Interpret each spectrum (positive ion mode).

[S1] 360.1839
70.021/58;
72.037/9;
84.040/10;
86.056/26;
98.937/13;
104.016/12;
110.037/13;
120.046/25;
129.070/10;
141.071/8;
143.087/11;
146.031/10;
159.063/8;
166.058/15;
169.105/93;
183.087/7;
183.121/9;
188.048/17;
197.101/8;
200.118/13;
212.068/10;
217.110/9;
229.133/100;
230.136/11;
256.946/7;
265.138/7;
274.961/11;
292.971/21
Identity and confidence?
By mass alone: 141.071 C11H9+, 129.070 C10H9+. Formula: undetermined. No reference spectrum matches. Retention time: 159 s.

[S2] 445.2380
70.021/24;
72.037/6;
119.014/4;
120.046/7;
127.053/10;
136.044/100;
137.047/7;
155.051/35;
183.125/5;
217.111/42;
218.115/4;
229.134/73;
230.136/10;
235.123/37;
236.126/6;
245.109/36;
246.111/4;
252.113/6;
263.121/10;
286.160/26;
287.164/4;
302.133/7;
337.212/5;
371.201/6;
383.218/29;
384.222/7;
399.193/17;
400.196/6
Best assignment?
Likely magnesium adduct ion: MgC17H38N2O8Na+. Retention time: 203 s.

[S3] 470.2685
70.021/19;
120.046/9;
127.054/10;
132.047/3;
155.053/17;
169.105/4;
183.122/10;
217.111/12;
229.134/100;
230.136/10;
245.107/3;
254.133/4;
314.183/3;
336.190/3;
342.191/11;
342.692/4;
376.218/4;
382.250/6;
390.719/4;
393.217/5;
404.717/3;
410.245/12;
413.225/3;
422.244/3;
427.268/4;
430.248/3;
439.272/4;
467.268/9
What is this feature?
Mass differences fit C2H4O2 to 410.245. By mass alone: 127.054 C10H7+. Formula: undetermined. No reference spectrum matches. Retention time: 188 s.

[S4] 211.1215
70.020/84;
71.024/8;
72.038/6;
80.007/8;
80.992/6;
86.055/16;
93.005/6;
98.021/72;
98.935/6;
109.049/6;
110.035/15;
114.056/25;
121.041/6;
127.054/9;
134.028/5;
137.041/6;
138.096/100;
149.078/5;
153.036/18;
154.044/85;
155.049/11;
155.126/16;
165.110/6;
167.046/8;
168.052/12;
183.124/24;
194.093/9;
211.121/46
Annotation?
By mass alone: 127.054 C10H7+, 114.056 C5H8NO2+. Formula: undetermined. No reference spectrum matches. Retention time: 200 s.

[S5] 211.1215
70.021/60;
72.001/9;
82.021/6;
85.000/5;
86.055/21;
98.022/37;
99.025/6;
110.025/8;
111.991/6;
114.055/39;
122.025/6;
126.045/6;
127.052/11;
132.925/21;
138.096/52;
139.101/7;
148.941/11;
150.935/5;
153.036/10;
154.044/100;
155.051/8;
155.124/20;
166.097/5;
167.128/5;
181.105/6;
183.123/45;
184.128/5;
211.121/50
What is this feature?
Formula: undetermined. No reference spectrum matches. Retention time: 114 s.

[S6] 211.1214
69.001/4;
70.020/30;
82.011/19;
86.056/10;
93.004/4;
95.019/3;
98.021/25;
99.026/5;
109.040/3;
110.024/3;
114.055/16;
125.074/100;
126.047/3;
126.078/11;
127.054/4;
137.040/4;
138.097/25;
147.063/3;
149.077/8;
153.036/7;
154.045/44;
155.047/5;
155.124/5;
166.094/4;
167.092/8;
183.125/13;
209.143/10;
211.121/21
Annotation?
Mass differences fit CO to 183.125. Formula: undetermined. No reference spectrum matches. Retention time: 237 s.

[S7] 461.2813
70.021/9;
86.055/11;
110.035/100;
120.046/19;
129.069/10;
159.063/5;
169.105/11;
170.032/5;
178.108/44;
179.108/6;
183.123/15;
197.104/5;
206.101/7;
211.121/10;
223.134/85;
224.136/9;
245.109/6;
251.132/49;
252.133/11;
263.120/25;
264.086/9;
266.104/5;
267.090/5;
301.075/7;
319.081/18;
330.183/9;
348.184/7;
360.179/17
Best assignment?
By mass alone: 129.069 C10H9+, 110.035 C4H4N3O+. Formula: undetermined. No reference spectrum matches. Retention time: 173 s.

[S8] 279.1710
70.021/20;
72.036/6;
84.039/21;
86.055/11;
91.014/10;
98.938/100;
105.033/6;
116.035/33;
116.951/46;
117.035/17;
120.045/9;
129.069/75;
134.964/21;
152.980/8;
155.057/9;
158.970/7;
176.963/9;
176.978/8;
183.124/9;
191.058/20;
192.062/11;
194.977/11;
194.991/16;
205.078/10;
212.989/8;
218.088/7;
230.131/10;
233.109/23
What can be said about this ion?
By mass alone: 129.069 C10H9+, 116.035 C4H6NO3+. Formula: undetermined. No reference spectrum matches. Retention time: 146 s.

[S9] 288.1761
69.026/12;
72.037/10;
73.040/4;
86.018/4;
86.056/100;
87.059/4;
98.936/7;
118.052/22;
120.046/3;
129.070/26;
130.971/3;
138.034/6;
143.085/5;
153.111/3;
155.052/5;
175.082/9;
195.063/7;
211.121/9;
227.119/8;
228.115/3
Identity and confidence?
By mass alone: 143.085 C11H11+, 129.070 C10H9+. Formula: undetermined. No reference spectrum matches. Retention time: 120 s.

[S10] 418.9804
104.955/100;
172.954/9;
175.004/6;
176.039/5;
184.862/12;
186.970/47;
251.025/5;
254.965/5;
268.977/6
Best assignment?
Likely inorganic or metal-containing ion. Retention time: 365 s.

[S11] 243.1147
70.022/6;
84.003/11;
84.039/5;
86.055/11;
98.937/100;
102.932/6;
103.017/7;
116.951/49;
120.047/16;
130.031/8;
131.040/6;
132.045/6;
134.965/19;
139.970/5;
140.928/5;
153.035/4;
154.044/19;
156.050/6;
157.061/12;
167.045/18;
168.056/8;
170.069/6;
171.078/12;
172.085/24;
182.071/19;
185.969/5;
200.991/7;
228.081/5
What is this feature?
Formula: undetermined. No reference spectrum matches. Retention time: 136 s.

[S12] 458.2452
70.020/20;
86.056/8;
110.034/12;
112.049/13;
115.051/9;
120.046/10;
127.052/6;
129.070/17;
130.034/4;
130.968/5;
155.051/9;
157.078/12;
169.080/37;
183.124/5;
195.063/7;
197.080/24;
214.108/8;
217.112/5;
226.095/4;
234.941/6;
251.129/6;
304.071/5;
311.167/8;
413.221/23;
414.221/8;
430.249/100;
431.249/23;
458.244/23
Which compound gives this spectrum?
Mass differences fit CO to 430.249. By mass alone: 129.070 C10H9+, 110.034 C4H4N3O+. Formula: undetermined. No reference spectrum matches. Retention time: 181 s.

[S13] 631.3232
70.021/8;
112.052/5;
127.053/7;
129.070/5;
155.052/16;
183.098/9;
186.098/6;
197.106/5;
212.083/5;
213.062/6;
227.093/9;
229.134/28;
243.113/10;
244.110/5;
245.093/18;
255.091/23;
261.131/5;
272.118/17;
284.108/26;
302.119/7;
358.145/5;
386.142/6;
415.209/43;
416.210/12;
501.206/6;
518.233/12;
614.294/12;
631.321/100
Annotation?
Mass differences fit NH3 to 614.294. By mass alone: 129.070 C10H9+. Formula: undetermined. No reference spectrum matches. Retention time: 155 s.

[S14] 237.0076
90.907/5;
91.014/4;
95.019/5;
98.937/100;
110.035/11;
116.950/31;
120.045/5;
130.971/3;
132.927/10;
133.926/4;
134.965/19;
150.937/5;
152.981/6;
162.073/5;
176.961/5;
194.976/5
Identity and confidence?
Likely inorganic or metal-containing ion. Retention time: 139 s.

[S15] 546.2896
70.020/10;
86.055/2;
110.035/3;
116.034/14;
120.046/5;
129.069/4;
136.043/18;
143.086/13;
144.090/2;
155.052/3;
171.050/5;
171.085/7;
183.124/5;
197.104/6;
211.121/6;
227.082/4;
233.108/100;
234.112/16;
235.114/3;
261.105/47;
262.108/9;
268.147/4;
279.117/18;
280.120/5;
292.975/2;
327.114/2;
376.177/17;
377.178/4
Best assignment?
By mass alone: 143.086 C11H11+, 116.034 C4H6NO3+. Formula: undetermined. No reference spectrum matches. Retention time: 160 s.

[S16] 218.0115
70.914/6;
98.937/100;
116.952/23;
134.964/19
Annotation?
Likely inorganic or metal-containing ion. Retention time: 233 s.

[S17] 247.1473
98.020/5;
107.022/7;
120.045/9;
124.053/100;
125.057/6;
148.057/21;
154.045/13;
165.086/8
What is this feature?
Candidate ion formulas, none certain: C11H23N2O2S+ (53% of fragment height). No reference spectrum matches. Retention time: 345 s.

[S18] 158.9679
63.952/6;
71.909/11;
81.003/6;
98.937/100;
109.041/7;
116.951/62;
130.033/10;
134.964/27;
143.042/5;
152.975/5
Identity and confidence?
Likely inorganic or metal-containing ion. Retention time: 116 s.

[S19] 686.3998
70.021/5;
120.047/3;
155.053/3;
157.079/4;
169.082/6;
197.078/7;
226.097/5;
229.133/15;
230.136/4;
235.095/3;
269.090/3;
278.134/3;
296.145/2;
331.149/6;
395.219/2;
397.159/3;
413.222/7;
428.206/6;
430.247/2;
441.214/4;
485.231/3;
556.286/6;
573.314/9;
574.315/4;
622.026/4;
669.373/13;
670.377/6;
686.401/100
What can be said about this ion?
Mass differences fit NH3 to 669.373. Formula: undetermined. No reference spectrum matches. Retention time: 184 s.

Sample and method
Sample origin: Paenibacillus
Acquired on: impact HD
Study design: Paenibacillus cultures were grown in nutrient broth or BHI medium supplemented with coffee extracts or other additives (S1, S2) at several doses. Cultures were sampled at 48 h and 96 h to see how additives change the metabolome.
Material: bacterial culture extract
Time: 96 h
Medium: BHI
Treatment: coffee extract
Project: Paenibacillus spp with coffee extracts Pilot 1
Keywords: Paenibacillus, Coffee
Repository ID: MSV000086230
